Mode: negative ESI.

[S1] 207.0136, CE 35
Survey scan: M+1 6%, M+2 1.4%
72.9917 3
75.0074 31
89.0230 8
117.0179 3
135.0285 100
The ion is C6H7O8-. A better scan would help confirm this. RT = 9.4 min

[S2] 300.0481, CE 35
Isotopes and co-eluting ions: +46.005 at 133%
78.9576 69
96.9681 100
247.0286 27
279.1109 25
Ion C8H15NO9P-, likely [M-H]- of C8H16NO9P; structure open. RT = 9.5 min

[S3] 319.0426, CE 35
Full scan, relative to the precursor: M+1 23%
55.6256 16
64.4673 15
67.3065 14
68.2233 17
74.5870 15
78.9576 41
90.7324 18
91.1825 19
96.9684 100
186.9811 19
Ion C8H16O11P-, likely [M-H]- of C8H17O11P; structure open. RT = 9.5 min

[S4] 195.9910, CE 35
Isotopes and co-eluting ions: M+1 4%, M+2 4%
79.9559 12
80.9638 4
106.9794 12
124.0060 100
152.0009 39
Ion C4H6NO6S-, likely [M-H]- of C4H7NO6S; structure open. RT = 9.6 min

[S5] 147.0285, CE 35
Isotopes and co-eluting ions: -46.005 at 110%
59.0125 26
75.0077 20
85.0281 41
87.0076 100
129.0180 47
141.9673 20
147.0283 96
Neutral losses: H2O to 129.0180, C2H4O2 to 87.0076. RT = 9.7 min

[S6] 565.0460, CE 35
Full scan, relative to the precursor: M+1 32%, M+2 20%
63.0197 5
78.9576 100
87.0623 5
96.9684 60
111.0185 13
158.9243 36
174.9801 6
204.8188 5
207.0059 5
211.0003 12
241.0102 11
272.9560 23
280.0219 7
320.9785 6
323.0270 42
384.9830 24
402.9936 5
[M-H]- of C15H24N2O17P2; probably Uridine diphosphate glucose, O=c1nc(O)ccn1C1OC(COP(=O)(O)OP(=O)(O)OC2OC(CO)C(O)C(O)C2O)C(O)C1O or a near isomer. RT = 9.8 min

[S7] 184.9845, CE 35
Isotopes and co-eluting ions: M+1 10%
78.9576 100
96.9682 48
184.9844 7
Reads as inorganic or metal-containing ion. A better scan would help confirm this. Confidence 0.78. RT = 9.8 min

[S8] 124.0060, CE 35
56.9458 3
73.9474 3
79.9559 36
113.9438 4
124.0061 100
Reads as inorganic or metal-containing ion. Confidence 0.65. RT = 9.9 min

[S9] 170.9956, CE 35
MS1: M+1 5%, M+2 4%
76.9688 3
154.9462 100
Reads as inorganic or metal-containing ion. Confidence 0.80. RT = 9.9 min

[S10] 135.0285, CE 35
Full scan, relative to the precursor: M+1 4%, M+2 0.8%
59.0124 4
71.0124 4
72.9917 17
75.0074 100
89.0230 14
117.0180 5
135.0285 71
Neutral losses: CH2O2 to 89.0230, C2H4O2 to 75.0074. RT = 10.0 min

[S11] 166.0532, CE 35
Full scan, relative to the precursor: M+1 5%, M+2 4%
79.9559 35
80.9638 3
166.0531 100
Ion formula probably C7H9N3P-. Possibly formed in the source. RT = 10.2 min

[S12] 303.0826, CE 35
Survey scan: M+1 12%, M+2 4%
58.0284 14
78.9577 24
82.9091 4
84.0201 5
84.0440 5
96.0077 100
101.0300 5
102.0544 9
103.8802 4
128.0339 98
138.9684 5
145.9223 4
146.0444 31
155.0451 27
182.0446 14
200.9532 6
[M-H]- of C11H16N2O8; probably spaglumic acid, CC(=O)NC(CC(=O)O)C(=O)NC(CCC(=O)O)C(=O)O or a near isomer. RT = 10.2 min

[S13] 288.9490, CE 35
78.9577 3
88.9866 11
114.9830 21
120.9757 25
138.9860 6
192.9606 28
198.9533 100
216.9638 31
Reads as inorganic or metal-containing ion. Confidence 0.80. RT = 10.4 min

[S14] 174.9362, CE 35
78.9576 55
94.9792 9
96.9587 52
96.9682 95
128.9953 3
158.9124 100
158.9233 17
Reads as inorganic or metal-containing ion. Confidence 0.80. RT = 10.4 min

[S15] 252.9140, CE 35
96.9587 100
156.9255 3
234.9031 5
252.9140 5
Reads as inorganic or metal-containing ion. Confidence 0.80. RT = 10.5 min

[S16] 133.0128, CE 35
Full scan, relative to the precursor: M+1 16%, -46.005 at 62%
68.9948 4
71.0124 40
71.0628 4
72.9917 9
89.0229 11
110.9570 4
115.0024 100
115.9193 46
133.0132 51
Neutral losses: H2O to 115.0024, CO2 to 89.0229. RT = 10.6 min

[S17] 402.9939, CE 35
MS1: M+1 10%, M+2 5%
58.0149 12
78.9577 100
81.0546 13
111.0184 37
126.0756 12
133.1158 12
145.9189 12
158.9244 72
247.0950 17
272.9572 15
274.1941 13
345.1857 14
The ion is C9H13N2O12P2-. A better scan would help confirm this. RT = 10.7 min

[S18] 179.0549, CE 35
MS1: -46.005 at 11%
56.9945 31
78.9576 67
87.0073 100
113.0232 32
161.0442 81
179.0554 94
Ion formula probably C6H11O6-. RT = 10.7 min

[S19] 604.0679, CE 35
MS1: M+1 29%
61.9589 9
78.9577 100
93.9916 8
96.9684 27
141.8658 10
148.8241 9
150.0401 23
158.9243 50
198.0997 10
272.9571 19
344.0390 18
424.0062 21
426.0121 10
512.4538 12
The ion is C16H24N5O16P2-. A better scan would help confirm this. RT = 10.9 min

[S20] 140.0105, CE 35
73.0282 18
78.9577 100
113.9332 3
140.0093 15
Tentatively Ethanolamine phosphate, NCCOP(=O)(O)O (C2H8NO4P, [M-H]-). The spectrum may be mixed. RT = 11.1 min

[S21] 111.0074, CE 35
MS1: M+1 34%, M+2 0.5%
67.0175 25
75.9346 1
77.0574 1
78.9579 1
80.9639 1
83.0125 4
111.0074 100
Neutral losses: CO to 83.0125, CO2 to 67.0175. RT = 11.1 min

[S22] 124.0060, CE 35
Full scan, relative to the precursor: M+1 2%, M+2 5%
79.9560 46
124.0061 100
Reads as inorganic or metal-containing ion. Confidence 0.80. RT = 11.1 min

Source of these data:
Organism or sample type: Mus musculus
Acquired on: Thermo Q Exactive Orbitrap
Method: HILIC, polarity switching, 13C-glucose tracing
Material: placenta
Genotype: wild type
Sample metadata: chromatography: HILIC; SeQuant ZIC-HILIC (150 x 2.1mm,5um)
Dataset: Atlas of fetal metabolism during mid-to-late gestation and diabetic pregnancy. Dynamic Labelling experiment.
